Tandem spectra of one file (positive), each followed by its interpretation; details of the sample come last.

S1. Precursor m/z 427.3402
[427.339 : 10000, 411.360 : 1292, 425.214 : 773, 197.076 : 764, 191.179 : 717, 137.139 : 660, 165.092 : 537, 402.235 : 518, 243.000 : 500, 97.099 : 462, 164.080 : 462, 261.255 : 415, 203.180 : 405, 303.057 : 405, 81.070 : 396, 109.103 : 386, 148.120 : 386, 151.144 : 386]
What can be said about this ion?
Small ions: 81.070 C6H9+. RT 10.1 min.

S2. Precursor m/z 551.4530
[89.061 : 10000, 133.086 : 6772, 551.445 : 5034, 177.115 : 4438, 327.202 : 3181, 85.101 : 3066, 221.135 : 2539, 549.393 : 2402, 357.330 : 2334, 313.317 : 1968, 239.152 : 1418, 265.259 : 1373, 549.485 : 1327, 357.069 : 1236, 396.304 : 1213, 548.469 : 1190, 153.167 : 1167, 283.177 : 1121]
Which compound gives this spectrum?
Small ions: 133.086 C6H13O3+, 85.101 C6H13+. RT 10.5 min.

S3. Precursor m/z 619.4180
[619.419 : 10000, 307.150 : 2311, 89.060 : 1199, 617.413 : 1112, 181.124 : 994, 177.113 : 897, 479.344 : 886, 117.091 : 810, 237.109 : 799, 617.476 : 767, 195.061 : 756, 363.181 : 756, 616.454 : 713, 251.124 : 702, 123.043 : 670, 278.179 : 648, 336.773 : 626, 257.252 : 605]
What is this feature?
Small ions: 89.060 C4H9O2+. RT 10.9 min.

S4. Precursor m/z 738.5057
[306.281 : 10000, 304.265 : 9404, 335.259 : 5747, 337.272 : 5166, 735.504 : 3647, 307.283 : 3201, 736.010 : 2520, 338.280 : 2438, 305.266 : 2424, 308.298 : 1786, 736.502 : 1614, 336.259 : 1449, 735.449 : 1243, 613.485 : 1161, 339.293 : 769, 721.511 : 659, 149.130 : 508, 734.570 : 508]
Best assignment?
Ion formula probably C41H73NO8P+. This scan alone may not settle the call. RT 12.1 min.

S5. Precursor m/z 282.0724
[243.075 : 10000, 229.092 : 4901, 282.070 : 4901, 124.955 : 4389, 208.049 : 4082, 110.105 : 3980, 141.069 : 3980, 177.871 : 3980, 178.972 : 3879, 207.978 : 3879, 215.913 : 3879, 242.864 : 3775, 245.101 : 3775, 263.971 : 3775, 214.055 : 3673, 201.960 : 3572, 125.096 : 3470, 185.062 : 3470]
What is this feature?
Small ions: 125.096 C8H13O+. RT 15.0 min.

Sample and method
Source: Citrus sinensis
Acquired on: maXis 4G
Preparation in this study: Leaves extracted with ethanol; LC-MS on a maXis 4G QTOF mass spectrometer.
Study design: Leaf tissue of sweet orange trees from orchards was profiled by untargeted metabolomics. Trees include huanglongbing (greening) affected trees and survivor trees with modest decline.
Method: maXis 4G LC-MS
Material: leaf
Extract: ethanol
Project: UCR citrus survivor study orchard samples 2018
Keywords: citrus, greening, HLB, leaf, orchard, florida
